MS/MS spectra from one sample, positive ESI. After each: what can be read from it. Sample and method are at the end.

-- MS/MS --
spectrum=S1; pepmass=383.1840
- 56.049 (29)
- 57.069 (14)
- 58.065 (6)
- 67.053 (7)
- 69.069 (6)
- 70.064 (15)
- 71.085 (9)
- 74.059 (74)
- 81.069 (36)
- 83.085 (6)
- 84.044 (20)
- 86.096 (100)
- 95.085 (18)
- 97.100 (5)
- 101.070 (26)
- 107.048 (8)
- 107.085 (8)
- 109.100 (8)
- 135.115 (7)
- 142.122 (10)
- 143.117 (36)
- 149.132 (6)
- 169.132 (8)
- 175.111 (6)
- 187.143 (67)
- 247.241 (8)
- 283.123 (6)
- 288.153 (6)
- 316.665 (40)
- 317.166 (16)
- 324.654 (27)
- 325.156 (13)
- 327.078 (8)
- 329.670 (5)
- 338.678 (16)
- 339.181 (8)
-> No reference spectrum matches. Formula: undetermined. Small ions: 169.132 C9H17N2O+, 149.132 C11H17+, 143.117 C7H15N2O+, 142.122 C8H16NO+, 135.115 C10H15+, 109.100 C8H13+, 107.085 C8H11+, 107.048 C7H7O+, 101.070 C4H9N2O+, 97.100 C7H13+, 95.085 C7H11+, 86.096 C5H12N+, 84.044 C4H6NO+, 83.085 C6H11+, 81.069 C6H9+, 74.059 C3H8NO+, 71.085 C5H11+, 70.064 C4H8N+, 69.069 C5H9+, 67.053 C5H7+, 58.065 C3H8N+, 57.069 C4H9+, 56.049 C3H6N+. It comes off at 624 s.

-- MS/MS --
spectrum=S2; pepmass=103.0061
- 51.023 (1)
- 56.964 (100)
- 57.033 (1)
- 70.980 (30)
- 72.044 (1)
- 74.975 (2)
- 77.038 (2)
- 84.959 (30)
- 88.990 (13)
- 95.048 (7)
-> Reads as inorganic or metal-containing ion. It comes off at 622 s.

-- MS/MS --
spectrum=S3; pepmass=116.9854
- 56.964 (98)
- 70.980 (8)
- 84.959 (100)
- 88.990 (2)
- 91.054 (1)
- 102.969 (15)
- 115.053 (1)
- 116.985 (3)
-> Reads as inorganic or metal-containing ion. It comes off at 623 s.

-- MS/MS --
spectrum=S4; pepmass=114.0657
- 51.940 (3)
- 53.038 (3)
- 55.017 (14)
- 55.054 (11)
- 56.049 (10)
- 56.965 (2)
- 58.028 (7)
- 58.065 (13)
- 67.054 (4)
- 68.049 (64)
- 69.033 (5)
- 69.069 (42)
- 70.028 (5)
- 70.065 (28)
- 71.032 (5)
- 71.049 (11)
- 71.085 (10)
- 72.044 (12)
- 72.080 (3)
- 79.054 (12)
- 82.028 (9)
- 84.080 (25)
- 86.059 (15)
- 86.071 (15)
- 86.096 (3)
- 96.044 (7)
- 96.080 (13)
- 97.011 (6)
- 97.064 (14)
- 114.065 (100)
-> C4H8N3O+; most likely C4H7N3O as [M+H]+. No structure assigned. It comes off at 623 s.

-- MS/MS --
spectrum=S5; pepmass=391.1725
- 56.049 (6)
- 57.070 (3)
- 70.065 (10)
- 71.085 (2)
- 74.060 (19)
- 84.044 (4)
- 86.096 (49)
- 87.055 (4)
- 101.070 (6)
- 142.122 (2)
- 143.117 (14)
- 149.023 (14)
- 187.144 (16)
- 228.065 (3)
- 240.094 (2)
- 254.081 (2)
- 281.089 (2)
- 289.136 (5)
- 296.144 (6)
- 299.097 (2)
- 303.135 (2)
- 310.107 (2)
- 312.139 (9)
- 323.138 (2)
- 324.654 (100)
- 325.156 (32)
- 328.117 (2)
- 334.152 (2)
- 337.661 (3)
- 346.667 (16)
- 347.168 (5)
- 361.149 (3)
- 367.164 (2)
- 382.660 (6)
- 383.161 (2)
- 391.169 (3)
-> Tentative composition C20H24N4NaO3+. Another ion of the same compound would help confirm this. It comes off at 623 s.

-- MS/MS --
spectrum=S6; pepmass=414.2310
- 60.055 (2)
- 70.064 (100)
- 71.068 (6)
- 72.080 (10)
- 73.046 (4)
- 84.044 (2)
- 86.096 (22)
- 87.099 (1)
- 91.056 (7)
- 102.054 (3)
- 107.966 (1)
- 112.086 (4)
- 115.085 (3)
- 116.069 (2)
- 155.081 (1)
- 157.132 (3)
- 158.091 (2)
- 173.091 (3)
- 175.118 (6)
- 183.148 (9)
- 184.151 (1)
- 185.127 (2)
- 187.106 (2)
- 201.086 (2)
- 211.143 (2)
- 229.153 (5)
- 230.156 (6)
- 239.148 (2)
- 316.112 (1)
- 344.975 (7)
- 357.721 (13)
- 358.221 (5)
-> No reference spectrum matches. Formula: undetermined. Small ions: 86.096 C5H12N+, 72.080 C4H10N+, 70.064 C4H8N+. It comes off at 621 s.

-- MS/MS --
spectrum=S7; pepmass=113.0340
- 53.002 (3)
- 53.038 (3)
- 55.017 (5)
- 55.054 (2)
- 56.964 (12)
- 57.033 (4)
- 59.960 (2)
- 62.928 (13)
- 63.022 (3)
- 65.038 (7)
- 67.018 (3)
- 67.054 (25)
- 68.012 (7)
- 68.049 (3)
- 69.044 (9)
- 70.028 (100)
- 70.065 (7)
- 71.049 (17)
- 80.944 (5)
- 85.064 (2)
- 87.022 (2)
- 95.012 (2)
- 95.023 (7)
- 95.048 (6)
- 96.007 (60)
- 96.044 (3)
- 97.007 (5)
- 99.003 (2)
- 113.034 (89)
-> [M+H]+ of C4H4N2O2; best candidate, uncertain: Uracil, O=c1cc[nH]c(=O)[nH]1. Class: Diazines. It comes off at 620 s.
Annotated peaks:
  113.034: C4H5N2O2+ (precursor)
  96.007: C4H2NO2+ (loss of NH3)
  95.023: C4H3N2O+ (loss of H2O)
  70.028: C3H4NO+ (loss of HNCO)
  69.044: C3H5N2+ (loss of CO2)
  68.012: C3H2NO+ (loss of CH3NO)
  55.017: C3H3O+ (loss of CH2N2O)
Chance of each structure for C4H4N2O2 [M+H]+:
  0.60 Uracil, O=c1cc[nH]c(=O)[nH]1
  0.40 something else

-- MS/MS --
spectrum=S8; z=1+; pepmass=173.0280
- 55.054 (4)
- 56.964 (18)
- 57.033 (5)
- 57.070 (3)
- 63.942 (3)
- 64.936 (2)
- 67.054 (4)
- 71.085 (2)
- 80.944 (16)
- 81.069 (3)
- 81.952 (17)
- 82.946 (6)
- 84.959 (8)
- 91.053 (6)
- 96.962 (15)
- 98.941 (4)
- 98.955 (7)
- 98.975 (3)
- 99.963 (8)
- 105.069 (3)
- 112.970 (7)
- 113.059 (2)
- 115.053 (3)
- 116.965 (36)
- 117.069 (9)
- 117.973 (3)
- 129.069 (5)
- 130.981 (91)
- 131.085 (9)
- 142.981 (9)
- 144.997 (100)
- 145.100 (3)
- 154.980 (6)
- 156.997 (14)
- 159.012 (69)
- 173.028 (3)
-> Reads as inorganic or metal-containing ion. This scan alone may not settle the call. It comes off at 625 s.

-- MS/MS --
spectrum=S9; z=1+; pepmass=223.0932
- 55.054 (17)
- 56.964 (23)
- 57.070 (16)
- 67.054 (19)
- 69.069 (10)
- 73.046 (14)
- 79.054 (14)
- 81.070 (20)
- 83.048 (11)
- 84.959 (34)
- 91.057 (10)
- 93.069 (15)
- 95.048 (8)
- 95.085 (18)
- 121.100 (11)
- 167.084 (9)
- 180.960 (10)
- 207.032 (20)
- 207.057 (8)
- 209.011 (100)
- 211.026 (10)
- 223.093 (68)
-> C10H16NaO4+; most likely C10H16O4 as [M+Na]+. No structure assigned. It comes off at 624 s.

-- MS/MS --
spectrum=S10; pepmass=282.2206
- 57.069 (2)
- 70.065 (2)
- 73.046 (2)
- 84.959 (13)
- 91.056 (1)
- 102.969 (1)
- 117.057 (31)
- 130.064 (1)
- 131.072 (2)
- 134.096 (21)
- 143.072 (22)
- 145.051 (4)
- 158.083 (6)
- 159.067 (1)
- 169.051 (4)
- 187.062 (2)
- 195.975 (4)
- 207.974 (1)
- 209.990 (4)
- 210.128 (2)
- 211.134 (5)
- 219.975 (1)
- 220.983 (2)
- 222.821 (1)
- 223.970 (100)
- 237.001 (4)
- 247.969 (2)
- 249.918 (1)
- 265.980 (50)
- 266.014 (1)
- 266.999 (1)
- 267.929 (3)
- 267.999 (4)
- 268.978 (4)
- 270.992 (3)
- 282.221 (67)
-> Composition C20H28N+; not identified further. This scan alone may not settle the call. Much of the strong signal is not assigned to this ion. It comes off at 620 s.

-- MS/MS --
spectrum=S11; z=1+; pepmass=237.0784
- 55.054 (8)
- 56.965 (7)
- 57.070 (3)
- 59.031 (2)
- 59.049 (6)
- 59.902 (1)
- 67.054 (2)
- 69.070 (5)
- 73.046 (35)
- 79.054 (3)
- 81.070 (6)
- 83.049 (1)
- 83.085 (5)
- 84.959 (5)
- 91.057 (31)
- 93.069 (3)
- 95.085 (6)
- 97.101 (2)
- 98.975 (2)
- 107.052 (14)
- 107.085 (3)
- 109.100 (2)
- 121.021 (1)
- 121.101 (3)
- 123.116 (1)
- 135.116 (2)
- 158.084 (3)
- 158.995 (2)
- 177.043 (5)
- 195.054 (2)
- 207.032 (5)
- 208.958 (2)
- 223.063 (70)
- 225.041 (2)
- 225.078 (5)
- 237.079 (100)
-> Reads as siloxane background ion. It comes off at 624 s.

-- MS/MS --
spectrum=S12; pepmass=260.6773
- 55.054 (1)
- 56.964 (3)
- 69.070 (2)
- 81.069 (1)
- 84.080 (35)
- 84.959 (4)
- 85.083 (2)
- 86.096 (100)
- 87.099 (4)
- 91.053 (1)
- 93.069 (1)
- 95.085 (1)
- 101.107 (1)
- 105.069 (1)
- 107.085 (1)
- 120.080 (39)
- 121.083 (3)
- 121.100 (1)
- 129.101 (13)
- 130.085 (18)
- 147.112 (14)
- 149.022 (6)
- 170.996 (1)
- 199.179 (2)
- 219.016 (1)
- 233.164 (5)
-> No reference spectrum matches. Formula: undetermined. It comes off at 624 s.

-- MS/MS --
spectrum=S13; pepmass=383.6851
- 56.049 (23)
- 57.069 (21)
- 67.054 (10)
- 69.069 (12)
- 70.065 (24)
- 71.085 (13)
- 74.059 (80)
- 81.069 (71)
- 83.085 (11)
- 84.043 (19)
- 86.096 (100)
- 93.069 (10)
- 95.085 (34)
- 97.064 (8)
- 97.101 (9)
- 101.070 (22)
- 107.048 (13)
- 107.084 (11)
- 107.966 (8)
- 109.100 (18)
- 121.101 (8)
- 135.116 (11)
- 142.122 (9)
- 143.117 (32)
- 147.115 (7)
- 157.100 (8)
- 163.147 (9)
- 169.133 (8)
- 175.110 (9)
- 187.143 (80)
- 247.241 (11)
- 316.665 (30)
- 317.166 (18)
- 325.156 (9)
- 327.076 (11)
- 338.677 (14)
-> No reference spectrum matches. Formula: undetermined. Small ions: 169.133 C9H17N2O+, 163.147 C12H19+, 157.100 C12H13+, 147.115 C11H15+, 143.117 C7H15N2O+, 142.122 C8H16NO+, 135.116 C10H15+, 121.101 C9H13+, 109.100 C8H13+, 107.084 C8H11+, 107.048 C7H7O+, 101.070 C4H9N2O+, 97.101 C7H13+, 97.064 C6H9O+, 95.085 C7H11+, 93.069 C7H9+, 86.096 C5H12N+, 84.043 C4H6NO+, 83.085 C6H11+, 81.069 C6H9+, 74.059 C3H8NO+, 71.085 C5H11+, 70.065 C4H8N+, 69.069 C5H9+, 67.054 C5H7+, 57.069 C4H9+, 56.049 C3H6N+. It comes off at 625 s.

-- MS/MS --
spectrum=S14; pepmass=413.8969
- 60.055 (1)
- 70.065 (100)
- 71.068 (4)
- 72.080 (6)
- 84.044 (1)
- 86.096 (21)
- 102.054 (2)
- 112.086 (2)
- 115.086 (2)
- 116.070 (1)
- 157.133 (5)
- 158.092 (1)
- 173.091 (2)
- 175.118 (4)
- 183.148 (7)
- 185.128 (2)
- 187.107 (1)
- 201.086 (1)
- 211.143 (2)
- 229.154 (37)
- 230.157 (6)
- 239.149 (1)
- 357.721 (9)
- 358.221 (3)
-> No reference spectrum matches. Formula: undetermined. Small ions: 86.096 C5H12N+, 72.080 C4H10N+, 70.065 C4H8N+. It comes off at 620 s.

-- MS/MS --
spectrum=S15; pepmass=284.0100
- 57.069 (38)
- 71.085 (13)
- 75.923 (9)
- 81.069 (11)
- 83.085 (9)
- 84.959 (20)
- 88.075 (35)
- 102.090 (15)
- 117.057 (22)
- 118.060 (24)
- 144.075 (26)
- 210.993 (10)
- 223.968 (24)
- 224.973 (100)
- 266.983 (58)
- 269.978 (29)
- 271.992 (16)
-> Composition C11H12BrN2O2+; not identified further. The selected precursor is its M+1 isotope peak. It comes off at 621 s.

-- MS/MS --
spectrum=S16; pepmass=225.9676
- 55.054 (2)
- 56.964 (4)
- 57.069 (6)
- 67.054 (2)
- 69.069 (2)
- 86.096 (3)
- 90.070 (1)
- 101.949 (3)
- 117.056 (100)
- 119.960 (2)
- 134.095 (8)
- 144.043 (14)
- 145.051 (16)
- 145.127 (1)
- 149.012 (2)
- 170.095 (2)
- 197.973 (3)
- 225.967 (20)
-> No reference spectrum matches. Formula: undetermined. It comes off at 621 s.

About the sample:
Sample origin: Homo sapiens
Mass spectrometer: Orbitrap Fusion Lumos
Preparation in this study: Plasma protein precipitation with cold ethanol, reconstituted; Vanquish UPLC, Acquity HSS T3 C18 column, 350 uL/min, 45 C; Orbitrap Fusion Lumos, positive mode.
This injection: extract: cold ethanol protein precipitation; material: plasma (NIST RM 8231 suite); group: suite 3 material B; method: C18 HSS T3, positive mode
Data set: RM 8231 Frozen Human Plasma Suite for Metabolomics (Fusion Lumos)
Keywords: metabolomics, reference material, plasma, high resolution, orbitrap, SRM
